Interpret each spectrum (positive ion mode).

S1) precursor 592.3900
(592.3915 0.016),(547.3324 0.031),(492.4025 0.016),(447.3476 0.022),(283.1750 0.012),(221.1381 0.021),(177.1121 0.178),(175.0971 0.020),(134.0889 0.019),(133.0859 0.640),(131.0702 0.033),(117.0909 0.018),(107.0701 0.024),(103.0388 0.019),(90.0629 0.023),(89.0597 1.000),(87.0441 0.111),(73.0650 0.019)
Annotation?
Likely formula C26H54O13 ([M+NH4]+, ion C26H58NO13+). Class: Organooxygen compounds. Confidence 0.77. tR 3.0 min.
Candidates for C26H54O13 [M+NH4]+, with the chance of each: CCOCCOCCOCCOCCOCCOCCOCCOCCOCCOCCOCCOCCO 0.43 | OCCOCCOCCOCCOCCOCCCCOCCOCCOCCOCCOCCOCCO 0.05 | something else 0.52
Peak assignments: 87.0441 = C4H7O2+ | 89.0597 = C4H9O2+ | 133.0859 = C6H13O3+ | 177.1121 = C8H17O4+ | 592.3915 = precursor

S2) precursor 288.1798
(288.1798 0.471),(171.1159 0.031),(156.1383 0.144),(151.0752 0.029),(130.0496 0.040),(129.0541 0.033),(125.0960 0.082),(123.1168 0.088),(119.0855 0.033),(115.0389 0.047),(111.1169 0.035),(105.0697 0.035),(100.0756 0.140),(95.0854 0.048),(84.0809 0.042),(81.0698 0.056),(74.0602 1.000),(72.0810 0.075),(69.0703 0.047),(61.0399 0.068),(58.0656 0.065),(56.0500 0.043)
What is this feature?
Best ion formula, uncertain: C14H26NO5+. Confidence 0.78. tR 2.8 min.
Peak assignments: 56.0500 = C3H6N+ | 58.0656 = C3H8N+ | 69.0703 = C5H9+ | 72.0810 = C4H10N+ | 74.0602 = C3H8NO+ | 81.0698 = C6H9+ | 84.0809 = C5H10N+ | 95.0854 = C7H11+ | 100.0756 = C5H10NO+ | 115.0389 = C5H7O3+ | 123.1168 = C9H15+ | 125.0960 = C8H13O+ | 130.0496 = C5H8NO3+ | 156.1383 = C9H18NO+ | 288.1798 = precursor

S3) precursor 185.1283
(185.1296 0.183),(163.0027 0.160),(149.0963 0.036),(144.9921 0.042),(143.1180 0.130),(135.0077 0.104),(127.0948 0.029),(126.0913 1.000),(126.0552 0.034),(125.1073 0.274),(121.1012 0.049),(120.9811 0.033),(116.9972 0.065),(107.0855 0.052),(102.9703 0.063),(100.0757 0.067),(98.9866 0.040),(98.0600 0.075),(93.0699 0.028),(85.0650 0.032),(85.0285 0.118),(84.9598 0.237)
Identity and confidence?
Likely formula C9H16N2O2 ([M+H]+, ion C9H17N2O2+). Confidence 0.76. tR 3.0 min.
Candidates for C9H16N2O2 [M+H]+, with the chance of each: N-[3-(2-oxopyrrolidin-1-yl)propyl]acetamide, CC(=O)NCCCN1CCCC1=O 0.46 | something else 0.54
Peak assignments: 85.0285 = C4H5O2+ | 98.0600 = C5H8NO+ loss of C4H9NO | 100.0757 = C5H10NO+ loss of C4H7NO | 107.0855 = C8H11+ loss of CH6N2O2 | 125.1073 = C7H13N2+ loss of C2H4O2 | 126.0913 = C7H12NO+ loss of C2H5NO | 143.1180 = C7H15N2O+ loss of C2H2O | 185.1296 = precursor

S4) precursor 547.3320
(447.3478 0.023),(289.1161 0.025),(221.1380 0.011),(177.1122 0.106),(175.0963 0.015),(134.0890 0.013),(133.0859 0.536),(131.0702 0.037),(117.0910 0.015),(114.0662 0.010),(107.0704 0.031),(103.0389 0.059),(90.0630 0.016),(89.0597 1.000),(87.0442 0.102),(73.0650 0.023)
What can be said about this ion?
[M+H]+ of C24H50O13, probably dodecaethylene glycol, OCCOCCOCCOCCOCCOCCOCCOCCOCCOCCOCCOCCO. Class: Organooxygen compounds. Confidence 0.84. tR 3.0 min.
Candidates for C24H50O13 [M+H]+, with the chance of each: dodecaethylene glycol, OCCOCCOCCOCCOCCOCCOCCOCCOCCOCCOCCOCCO 0.84 | something else 0.16
Peak assignments: 87.0442 = C4H7O2+ | 89.0597 = C4H9O2+ | 103.0389 = C4H7O3+ | 133.0859 = C6H13O3+ | 177.1122 = C8H17O4+

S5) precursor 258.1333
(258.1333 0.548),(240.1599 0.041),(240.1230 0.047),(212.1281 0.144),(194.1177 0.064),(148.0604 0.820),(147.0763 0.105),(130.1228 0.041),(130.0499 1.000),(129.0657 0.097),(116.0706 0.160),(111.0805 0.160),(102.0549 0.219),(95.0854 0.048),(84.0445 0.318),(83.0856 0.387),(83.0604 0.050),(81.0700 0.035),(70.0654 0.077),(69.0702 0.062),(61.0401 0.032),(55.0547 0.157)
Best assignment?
Tentatively 2-[[(E)-hept-2-enoyl]amino]pentanedioic acid, CCCCC=CC(=O)NC(CCC(=O)O)C(=O)O or a related isomer (C12H19NO5, [M+H]+). Class: Carboxylic acids and derivatives. Confidence 0.51. tR 3.0 min.
Candidates for C12H19NO5 [M+H]+, with the chance of each: 2-[[(E)-hept-2-enoyl]amino]pentanedioic acid, CCCCC=CC(=O)NC(CCC(=O)O)C(=O)O 0.41 | 2-(cyclohexanecarbonylamino)pentanedioic acid, O=C(O)CCC(NC(=O)C1CCCCC1)C(=O)O 0.05 | something else 0.54
Peak assignments: 55.0547 = C4H7+ | 69.0702 = C5H9+ | 70.0654 = C4H8N+ | 83.0856 = C6H11+ | 84.0445 = C4H6NO+ | 95.0854 = C7H11+ | 102.0549 = C4H8NO2+ | 111.0805 = C7H11O+ | 116.0706 = C5H10NO2+ | 130.0499 = C5H8NO3+ | 130.1228 = C7H16NO+ | 148.0604 = C5H10NO4+ | 194.1177 = C11H16NO2+ loss of CH2O2 + H2O | 212.1281 = C11H18NO3+ loss of CH2O2 | 240.1230 = C12H18NO4+ loss of H2O | 258.1333 = precursor

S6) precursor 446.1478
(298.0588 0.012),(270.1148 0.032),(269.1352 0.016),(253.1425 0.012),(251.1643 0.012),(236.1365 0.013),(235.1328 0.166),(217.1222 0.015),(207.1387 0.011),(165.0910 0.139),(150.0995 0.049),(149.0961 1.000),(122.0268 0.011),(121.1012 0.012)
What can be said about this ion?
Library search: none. Candidate ion formulas, none certain: C21H25N3O6P+ (93% of fragment height). By mass alone: 149.0961 C10H13O+. tR 2.9 min.

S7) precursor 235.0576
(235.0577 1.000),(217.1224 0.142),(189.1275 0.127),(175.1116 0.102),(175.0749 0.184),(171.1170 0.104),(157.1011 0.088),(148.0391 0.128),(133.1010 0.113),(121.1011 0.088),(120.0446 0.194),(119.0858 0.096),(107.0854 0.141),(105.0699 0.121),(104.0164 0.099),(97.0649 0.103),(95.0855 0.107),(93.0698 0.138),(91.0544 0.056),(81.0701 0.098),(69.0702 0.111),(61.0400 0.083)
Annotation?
Best ion formula, uncertain: C10H12NaO5+. This scan alone may not settle the call. tR 2.9 min.

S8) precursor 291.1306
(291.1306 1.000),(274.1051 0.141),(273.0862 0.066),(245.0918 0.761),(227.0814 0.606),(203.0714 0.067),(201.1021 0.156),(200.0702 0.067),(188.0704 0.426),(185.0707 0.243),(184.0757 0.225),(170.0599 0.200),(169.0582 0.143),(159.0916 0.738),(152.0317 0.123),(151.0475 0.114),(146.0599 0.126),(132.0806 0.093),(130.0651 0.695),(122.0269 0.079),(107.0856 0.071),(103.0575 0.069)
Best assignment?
Likely metal adduct ion. Confidence 0.51. tR 2.8 min.

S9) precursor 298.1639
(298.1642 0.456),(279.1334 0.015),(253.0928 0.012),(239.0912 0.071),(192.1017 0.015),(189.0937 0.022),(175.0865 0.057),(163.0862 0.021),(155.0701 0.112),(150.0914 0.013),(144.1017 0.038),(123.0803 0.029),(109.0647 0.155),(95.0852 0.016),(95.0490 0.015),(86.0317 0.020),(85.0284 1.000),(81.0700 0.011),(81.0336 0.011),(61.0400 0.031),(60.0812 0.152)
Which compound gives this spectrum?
Best ion formula, uncertain: C15H24NO5+. This ion alone may not settle the call. Confidence 0.85. tR 2.8 min.
Peak assignments: 60.0812 = C3H10N+ | 85.0284 = C4H5O2+ | 109.0647 = C7H9O+ | 155.0701 = C8H11O3+ | 239.0912 = C12H15O5+ loss of C3H9N | 298.1642 = precursor

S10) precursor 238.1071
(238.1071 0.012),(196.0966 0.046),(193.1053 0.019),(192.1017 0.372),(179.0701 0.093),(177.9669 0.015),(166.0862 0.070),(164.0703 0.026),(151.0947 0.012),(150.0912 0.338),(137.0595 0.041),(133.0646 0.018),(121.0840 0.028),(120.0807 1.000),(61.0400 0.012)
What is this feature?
Likely formula C12H15NO4 ([M+H]+, ion C12H16NO4+). Class: Carboxylic acids and derivatives. Confidence 0.97. tR 2.8 min.
Candidates for C12H15NO4 [M+H]+, with the chance of each: N-lactoyl-phenylalanine, CC(O)C(=O)NC(Cc1ccccc1)C(=O)O 0.21 | something else 0.79
Peak assignments: 120.0807 = C8H10N+ | 137.0595 = C8H9O2+ | 150.0912 = C9H12NO+ loss of C3H4O3 | 166.0862 = C9H12NO2+ loss of C3H4O2 | 179.0701 = C10H11O3+ loss of C2H5NO | 192.1017 = C11H14NO2+ loss of CH2O2 | 196.0966 = C10H14NO3+ loss of C2H2O | 238.1071 = precursor

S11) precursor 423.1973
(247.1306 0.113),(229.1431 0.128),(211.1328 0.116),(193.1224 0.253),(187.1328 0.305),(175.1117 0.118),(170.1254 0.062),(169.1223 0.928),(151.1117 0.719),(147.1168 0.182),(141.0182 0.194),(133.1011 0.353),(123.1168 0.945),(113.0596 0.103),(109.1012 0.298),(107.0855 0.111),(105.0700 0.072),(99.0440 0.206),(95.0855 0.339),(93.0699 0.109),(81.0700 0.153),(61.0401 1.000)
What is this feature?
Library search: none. Candidate ion formulas, none certain: C17H31N2O10+ (97% of fragment height). By mass alone: 169.1223 C10H17O2+, 151.1117 C10H15O+, 147.1168 C11H15+, 141.0182 C6H5O4+, 133.1011 C10H13+, 123.1168 C9H15+, 113.0596 C6H9O2+, 109.1012 C8H13+, 107.0855 C8H11+, 105.0700 C8H9+, 99.0440 C5H7O2+, 95.0855 C7H11+, 93.0699 C7H9+, 81.0700 C6H9+. tR 3.1 min.

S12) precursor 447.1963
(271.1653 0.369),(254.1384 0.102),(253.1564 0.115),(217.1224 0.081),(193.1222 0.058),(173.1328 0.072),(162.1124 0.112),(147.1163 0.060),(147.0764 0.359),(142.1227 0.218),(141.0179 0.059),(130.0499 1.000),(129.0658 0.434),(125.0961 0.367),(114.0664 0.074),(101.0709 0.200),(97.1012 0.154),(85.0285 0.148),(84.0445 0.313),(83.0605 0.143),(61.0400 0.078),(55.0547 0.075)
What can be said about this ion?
Likely formula C19H30N2O10 ([M+H]+, ion C19H31N2O10+). Class: Carboxylic acids and derivatives. Confidence 0.81. tR 3.0 min.
Peak assignments: 55.0547 = C4H7+ | 83.0605 = C4H7N2+ | 84.0445 = C4H6NO+ | 85.0285 = C4H5O2+ | 97.1012 = C7H13+ | 101.0709 = C4H9N2O+ | 125.0961 = C8H13O+ | 129.0658 = C5H9N2O2+ | 130.0499 = C5H8NO3+ | 141.0179 = C6H5O4+ | 142.1227 = C8H16NO+ | 147.0764 = C5H11N2O3+ | 147.1163 = C11H15+ | 162.1124 = C7H16NO3+ | 173.1328 = C13H17+ | 193.1222 = C12H17O2+ | 217.1224 = C14H17O2+ | 254.1384 = C13H20NO4+ | 271.1653 = C13H23N2O4+

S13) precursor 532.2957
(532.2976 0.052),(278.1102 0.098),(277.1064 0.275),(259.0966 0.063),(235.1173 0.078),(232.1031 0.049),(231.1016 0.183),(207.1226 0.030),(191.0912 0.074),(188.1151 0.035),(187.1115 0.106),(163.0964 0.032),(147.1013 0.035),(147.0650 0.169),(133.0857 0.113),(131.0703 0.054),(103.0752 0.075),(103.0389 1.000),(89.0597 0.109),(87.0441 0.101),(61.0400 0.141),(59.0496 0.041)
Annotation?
Best ion formula, uncertain: C22H46NO13+. Confidence 0.59. tR 2.8 min.
Candidates for C22H42O13 [M+NH4]+, with the chance of each: COC(=O)COCCOCCOCCOCCOCCOCCOCCOCCOCC(=O)OC 0.15 | CCOC(=O)COCCOCCOCCOCCOCCOCCOCCOCCOCC(=O)O (in silico) 0.06 | something else 0.79
Peak assignments: 59.0496 = C3H7O+ | 87.0441 = C4H7O2+ | 89.0597 = C4H9O2+ | 103.0389 = C4H7O3+ | 103.0752 = C5H11O2+ | 131.0703 = C6H11O3+ | 133.0857 = C6H13O3+ | 147.0650 = C6H11O4+ | 187.1115 = C13H15O+ | 191.0912 = C8H15O5+ | 231.1016 = C14H15O3+ | 235.1173 = C10H19O6+ | 259.0966 = C15H15O4+ | 277.1064 = C15H17O5+ | 532.2976 = precursor

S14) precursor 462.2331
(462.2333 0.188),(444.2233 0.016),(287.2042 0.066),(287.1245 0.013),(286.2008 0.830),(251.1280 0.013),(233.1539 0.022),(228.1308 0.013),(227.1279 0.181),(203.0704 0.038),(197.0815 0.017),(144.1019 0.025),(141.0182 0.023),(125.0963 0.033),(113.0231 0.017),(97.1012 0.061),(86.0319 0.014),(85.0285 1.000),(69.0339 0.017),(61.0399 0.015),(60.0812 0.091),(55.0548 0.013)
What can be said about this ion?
Likely formula C21H35NO10 ([M+H]+, ion C21H36NO10+). Class: Fatty Acyls. Confidence 0.86. tR 3.0 min.
Peak assignments: 60.0812 = C3H10N+ | 85.0285 = C4H5O2+ | 97.1012 = C7H13+ | 227.1279 = C12H19O4+ | 286.2008 = C15H28NO4+ | 462.2333 = precursor

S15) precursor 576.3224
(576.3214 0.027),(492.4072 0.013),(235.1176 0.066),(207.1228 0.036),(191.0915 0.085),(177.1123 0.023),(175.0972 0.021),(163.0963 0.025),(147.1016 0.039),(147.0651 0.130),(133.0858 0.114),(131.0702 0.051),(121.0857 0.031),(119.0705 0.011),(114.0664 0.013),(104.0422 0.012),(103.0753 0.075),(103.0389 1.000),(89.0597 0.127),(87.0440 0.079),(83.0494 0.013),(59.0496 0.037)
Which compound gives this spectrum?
Tentatively COC(=O)CCOCCOCCOCCOCCOCCOCCOCCOCCOCCOCC(=O)O or a related isomer (C24H46O14, [M+NH4]+). Class: Carboxylic acids and derivatives. Confidence 0.50. tR 2.9 min.
Candidates for C24H46O14 [M+NH4]+, with the chance of each: COC(=O)CCOCCOCCOCCOCCOCCOCCOCCOCCOCCOCC(=O)O 0.27 | O=CCOCCOCCOCCOCCOCCOCCOCCOCCOCCOCCOCC(=O)O 0.14 | CC(=O)OCCOCCOCCOCCOCCOCCOCCOCCOCCOCCOCC(=O)O 0.14 | COC(=O)COCCOCCOCCOCCOCCOCCOCCOCCOCCOCC(=O)OC 0.04 | something else 0.41
Peak assignments: 87.0440 = C4H7O2+ | 89.0597 = C4H9O2+ | 103.0389 = C4H7O3+ | 103.0753 = C5H11O2+ | 131.0702 = C6H11O3+ | 133.0858 = C6H13O3+ | 147.0651 = C6H11O4+ | 191.0915 = C8H15O5+ | 235.1176 = C10H19O6+ | 576.3214 = precursor

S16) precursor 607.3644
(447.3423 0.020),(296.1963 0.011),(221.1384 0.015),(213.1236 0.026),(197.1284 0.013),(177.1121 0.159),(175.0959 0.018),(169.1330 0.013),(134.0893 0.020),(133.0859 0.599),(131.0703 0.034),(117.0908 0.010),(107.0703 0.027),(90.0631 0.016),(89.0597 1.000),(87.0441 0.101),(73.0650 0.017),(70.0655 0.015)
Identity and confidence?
Likely formula C25H51NO14 ([M+NH4]+, ion C25H55N2O14+). Confidence 0.80. tR 2.9 min.
Candidates for C25H51NO14 [M+NH4]+, with the chance of each: NC(=O)OCCOCCOCCOCCOCCOCCOCCOCCOCCOCCOCCOCCO (in silico) 0.16 | something else 0.84
Peak assignments: 87.0441 = C4H7O2+ | 89.0597 = C4H9O2+ | 133.0859 = C6H13O3+ | 177.1121 = C8H17O4+

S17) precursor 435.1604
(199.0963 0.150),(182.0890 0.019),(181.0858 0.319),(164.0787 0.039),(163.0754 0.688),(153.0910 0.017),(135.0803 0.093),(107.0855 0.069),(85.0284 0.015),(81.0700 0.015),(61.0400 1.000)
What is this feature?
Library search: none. Candidate ion formulas, none certain: C17H27N2O11+ (100% of fragment height). Top candidate: [M+H]+ of C17H26N2O11. Under C17H27N2O11+: assigned ions: 199.0963 C10H15O4+, 181.0858 C10H13O3+, 163.0754 C10H11O2+, 135.0803 C9H11O+, 107.0855 C8H11+. tR 2.9 min.

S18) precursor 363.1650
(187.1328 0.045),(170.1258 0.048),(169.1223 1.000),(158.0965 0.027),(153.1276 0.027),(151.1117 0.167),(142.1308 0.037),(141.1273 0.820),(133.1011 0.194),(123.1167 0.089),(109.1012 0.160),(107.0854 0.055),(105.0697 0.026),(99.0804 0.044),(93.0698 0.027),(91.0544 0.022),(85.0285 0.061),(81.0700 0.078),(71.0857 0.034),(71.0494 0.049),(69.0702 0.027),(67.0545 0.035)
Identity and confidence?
Likely formula C16H26O9 ([M+H]+, ion C16H27O9+). Confidence 0.86. tR 2.9 min.
Peak assignments: 71.0494 = C4H7O+ | 81.0700 = C6H9+ | 85.0285 = C4H5O2+ | 99.0804 = C6H11O+ | 107.0854 = C8H11+ | 109.1012 = C8H13+ | 123.1167 = C9H15+ | 133.1011 = C10H13+ | 141.1273 = C9H17O+ | 151.1117 = C10H15O+ | 169.1223 = C10H17O2+ | 187.1328 = C10H19O3+

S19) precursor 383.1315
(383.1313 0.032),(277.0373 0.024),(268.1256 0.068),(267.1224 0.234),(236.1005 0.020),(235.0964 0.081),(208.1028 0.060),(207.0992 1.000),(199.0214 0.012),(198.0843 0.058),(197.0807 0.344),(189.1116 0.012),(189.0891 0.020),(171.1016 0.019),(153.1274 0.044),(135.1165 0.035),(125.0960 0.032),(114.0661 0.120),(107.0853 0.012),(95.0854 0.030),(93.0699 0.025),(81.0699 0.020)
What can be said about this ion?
Best ion formula, uncertain: C16H24NaO9+. This scan alone may not settle the call. Confidence 0.73. tR 2.9 min.
Peak assignments: 153.1274 = C10H17O+ | 197.0807 = C10H13O4+ | 207.0992 = C10H16NaO3+ | 235.0964 = C13H15O4+ | 267.1224 = C14H19O5+ | 383.1313 = precursor

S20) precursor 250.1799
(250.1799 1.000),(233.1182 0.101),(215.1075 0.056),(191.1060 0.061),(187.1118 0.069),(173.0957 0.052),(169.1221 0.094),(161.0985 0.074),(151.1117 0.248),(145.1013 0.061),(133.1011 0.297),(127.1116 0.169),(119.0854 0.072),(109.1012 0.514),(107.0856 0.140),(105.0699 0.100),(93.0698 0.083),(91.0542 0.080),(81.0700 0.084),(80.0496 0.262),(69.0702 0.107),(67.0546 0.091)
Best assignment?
Likely formula C15H24NO2 ([M]+, ion C15H24NO2+). Confidence 0.78. tR 3.0 min.
Candidates for C15H24NO2 [M]+, with the chance of each: 10-pyridin-1-ium-1-yldecanoic acid, O=C(O)CCCCCCCCC[n+]1ccccc1 0.49 | something else 0.51
Peak assignments: 67.0546 = C5H7+ | 69.0702 = C5H9+ | 80.0496 = C5H6N+ | 81.0700 = C6H9+ | 91.0542 = C7H7+ | 93.0698 = C7H9+ | 105.0699 = C8H9+ | 107.0856 = C8H11+ | 109.1012 = C8H13+ | 119.0854 = C9H11+ | 127.1116 = C8H15O+ | 133.1011 = C10H13+ | 145.1013 = C11H13+ | 151.1117 = C10H15O+ loss of C5H9NO | 169.1221 = C10H17O2+ loss of C5H7N | 173.0957 = C12H13O+ loss of C3H11NO | 187.1118 = C13H15O+ loss of C2H9NO | 191.1060 = C12H15O2+ loss of C3H9N | 250.1799 = precursor

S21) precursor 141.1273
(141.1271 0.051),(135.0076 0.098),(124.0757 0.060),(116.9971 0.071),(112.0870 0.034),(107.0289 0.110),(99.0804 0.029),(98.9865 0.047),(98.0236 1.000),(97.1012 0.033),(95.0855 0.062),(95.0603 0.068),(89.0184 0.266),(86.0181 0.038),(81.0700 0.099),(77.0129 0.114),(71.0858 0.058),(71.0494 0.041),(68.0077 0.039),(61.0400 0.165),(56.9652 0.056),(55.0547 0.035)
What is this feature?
Likely formula C9H16O ([M+H]+, ion C9H17O+). Much of the strong signal is not assigned to this ion. tR 2.9 min.

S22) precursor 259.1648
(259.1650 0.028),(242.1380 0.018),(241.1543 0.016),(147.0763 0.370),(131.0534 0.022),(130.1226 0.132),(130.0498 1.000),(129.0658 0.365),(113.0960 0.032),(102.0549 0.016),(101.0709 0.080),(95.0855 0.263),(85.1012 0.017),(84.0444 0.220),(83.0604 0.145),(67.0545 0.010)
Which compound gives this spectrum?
Tentatively 4-methylhexanoylglutamine, CCC(C)CCC(=O)NC(CCC(N)=O)C(=O)O or a related isomer (C12H22N2O4, [M+H]+). Class: Carboxylic acids and derivatives. Confidence 0.53. tR 2.9 min.
Candidates for C12H22N2O4 [M+H]+, with the chance of each: Gln-C7:0, CCCCCCC(=O)NC(CCC(N)=O)C(=O)O 0.30 | 4-methylhexanoylglutamine, CCC(C)CCC(=O)NC(CCC(N)=O)C(=O)O 0.14 | CC(C)CCCC(=O)NC(CCC(N)=O)C(=O)O (in silico) 0.04 | something else 0.52
Peak assignments: 83.0604 = C4H7N2+ | 84.0444 = C4H6NO+ | 95.0855 = C7H11+ | 101.0709 = C4H9N2O+ | 129.0658 = C5H9N2O2+ | 130.0498 = C5H8NO3+ | 130.1226 = C7H16NO+ | 147.0763 = C5H11N2O3+ | 259.1650 = precursor

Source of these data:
Organism or sample type: Homo sapiens
Instrument: Q Exactive
Method: C18 RP-UHPLC, positive mode, Q Exactive
Material: urine
Data set: IIN - Seed Urine Data
Keywords: Urine, Diabetes, Human
